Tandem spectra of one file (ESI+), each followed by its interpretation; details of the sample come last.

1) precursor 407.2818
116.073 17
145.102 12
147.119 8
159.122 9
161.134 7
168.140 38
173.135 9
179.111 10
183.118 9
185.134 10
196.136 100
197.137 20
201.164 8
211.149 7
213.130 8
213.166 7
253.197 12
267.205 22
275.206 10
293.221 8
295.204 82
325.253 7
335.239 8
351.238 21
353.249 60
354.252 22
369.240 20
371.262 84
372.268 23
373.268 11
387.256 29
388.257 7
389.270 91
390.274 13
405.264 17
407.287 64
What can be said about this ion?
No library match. Formula: undetermined. Neutral losses: H2O to 389.270, 2 H2O to 371.262, 3 H2O to 353.249. Small ions: 116.073 C5H10NO2+. RT 260 s.

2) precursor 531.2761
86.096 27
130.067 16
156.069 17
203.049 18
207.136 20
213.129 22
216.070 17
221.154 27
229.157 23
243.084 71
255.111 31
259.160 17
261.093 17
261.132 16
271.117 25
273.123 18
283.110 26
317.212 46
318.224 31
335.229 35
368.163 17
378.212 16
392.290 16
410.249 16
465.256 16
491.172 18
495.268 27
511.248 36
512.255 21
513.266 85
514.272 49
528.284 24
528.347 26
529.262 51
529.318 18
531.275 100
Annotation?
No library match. Tentative formulas, best first: C25H43N2O8S+ 0.08. Neutral losses: H2O to 513.266. Small ions: 86.096 C5H12N+. Possible markers: 86.096 (leucine or isoleucine immonium). RT 261 s.

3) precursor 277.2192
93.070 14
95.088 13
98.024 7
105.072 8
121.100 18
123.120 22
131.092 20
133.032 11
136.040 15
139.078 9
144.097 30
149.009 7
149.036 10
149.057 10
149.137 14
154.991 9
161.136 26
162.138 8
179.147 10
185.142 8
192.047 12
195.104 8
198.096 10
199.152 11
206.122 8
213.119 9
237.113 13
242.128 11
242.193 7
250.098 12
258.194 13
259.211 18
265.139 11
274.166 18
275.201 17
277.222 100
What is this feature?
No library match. Formula: undetermined. Neutral losses: H2O to 259.211. Small ions: 95.088 C7H11+. RT 262 s.

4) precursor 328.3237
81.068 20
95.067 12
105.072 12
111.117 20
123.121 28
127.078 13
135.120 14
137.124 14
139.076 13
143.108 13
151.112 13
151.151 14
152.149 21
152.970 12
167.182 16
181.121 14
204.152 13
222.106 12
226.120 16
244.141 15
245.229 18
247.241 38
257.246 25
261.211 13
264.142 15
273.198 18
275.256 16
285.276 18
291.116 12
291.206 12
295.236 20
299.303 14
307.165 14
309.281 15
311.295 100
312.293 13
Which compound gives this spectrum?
Tentative composition C20H42NO2+. Some main peaks are unassigned, so the spectrum may be mixed. RT 262 s.

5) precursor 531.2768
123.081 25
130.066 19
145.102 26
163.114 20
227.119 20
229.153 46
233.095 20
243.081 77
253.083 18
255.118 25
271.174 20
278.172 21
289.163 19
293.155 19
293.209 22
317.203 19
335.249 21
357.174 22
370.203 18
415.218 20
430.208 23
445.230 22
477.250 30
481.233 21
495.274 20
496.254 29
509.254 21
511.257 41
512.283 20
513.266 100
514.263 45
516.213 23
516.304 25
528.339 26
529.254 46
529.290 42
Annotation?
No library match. Formula: undetermined. Neutral losses: H2O to 513.266, 3 H2O to 477.250. RT 262 s.

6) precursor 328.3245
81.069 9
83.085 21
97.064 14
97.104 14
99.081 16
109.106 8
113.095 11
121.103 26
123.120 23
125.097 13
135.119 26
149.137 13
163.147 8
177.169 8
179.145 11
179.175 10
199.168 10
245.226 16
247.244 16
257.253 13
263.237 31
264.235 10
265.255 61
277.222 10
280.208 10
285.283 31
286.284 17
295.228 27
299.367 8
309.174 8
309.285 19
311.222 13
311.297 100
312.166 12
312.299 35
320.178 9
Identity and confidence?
Tentatively the lipid FA 18:1 ethyl ester (C20H38O2, [M+NH4]+). RT 263 s.

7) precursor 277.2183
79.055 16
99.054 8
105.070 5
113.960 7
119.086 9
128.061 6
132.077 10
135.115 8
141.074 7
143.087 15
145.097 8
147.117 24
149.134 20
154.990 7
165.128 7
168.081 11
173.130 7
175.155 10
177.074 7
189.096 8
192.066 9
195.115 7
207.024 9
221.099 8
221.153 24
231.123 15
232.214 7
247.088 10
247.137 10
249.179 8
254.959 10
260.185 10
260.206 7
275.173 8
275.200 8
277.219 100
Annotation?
Tentative composition C18H29O2+. RT 263 s.

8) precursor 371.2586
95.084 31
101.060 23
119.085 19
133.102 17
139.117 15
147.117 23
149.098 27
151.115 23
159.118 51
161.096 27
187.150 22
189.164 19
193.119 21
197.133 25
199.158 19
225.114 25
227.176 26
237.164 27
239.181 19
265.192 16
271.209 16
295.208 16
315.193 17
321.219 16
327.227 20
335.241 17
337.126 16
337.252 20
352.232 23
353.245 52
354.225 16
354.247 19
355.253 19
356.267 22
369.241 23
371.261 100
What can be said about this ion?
Tentative composition C24H35O3+. RT 264 s.

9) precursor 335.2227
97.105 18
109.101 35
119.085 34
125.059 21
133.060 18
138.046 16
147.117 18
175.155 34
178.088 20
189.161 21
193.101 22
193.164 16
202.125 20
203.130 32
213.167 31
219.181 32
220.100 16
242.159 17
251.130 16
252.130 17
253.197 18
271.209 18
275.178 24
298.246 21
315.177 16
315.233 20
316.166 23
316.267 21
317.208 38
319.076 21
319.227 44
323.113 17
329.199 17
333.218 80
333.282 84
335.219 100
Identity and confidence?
Tentative composition C20H31O4+. RT 264 s.

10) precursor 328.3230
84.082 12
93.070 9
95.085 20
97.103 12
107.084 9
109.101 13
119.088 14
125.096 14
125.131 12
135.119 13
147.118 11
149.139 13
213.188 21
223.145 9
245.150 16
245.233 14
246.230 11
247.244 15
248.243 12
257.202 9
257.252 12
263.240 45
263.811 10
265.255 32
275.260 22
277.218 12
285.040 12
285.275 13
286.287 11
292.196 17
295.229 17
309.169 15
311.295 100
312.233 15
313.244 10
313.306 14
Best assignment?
Tentative composition C20H42NO2+. RT 264 s.

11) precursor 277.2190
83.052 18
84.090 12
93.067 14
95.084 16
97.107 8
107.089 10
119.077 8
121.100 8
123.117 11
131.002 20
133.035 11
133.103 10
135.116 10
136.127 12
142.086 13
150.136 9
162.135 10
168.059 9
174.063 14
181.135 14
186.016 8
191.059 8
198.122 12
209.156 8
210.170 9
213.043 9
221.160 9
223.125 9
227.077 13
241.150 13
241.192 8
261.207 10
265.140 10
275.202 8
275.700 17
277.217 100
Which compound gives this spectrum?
Tentative composition C18H29O2+. A better scan would help confirm this. RT 265 s.

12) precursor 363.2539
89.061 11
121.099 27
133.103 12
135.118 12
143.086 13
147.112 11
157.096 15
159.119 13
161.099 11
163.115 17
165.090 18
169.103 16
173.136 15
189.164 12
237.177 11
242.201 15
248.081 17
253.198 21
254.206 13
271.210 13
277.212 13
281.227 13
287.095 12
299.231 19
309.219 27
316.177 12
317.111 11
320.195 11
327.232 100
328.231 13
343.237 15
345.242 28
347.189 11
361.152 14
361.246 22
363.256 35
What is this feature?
Ion formula C22H35O4+; adduct and structure open. RT 265 s.

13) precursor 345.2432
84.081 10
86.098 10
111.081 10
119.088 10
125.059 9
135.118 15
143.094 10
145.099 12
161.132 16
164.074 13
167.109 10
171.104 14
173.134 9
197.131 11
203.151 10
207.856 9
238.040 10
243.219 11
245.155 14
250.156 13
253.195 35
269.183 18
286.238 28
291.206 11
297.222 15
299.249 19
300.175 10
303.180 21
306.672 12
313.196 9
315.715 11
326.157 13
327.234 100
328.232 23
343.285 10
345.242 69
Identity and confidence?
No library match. Formula: undetermined. Neutral losses: H2O to 327.234. Small ions: 135.118 C10H15+, 86.098 C5H12N+, 84.081 C5H10N+. RT 265 s.

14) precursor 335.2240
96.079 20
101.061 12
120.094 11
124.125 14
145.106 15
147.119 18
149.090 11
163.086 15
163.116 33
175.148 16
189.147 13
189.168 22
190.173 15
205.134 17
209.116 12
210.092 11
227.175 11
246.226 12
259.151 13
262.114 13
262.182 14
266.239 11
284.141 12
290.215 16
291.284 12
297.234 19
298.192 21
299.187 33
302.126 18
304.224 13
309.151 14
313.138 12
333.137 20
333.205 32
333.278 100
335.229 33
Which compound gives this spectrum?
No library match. Formula: undetermined. Neutral losses: C6H10O4 to 189.168. RT 265 s.

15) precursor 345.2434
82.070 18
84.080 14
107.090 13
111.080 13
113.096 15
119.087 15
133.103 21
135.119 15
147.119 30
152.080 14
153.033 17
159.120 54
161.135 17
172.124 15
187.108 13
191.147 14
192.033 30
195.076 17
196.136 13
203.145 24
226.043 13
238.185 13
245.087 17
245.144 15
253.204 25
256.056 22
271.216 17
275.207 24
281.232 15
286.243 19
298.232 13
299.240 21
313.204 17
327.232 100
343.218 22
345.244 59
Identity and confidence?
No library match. Formula: undetermined. Neutral losses: H2O to 327.232, CH2O2 to 299.240. Small ions: 135.119 C10H15+, 84.080 C5H10N+. RT 266 s.

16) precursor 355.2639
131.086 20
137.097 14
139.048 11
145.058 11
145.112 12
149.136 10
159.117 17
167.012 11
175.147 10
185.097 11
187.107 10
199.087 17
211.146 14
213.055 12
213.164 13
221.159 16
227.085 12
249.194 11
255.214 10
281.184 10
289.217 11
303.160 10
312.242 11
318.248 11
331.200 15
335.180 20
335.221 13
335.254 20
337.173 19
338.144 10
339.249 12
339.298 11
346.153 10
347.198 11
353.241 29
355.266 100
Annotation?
Tentative composition C24H35O2+. A better scan would help confirm this. Some main peaks are unassigned, so the spectrum may be mixed. RT 267 s.

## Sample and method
Species: Mus musculus
MS platform: maXis
Study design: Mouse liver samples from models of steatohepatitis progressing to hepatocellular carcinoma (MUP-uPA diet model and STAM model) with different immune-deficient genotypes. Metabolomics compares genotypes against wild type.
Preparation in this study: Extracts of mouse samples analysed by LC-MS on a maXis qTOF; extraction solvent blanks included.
This injection: model: MUP-uPA; genotype: Cd8a knockout
Data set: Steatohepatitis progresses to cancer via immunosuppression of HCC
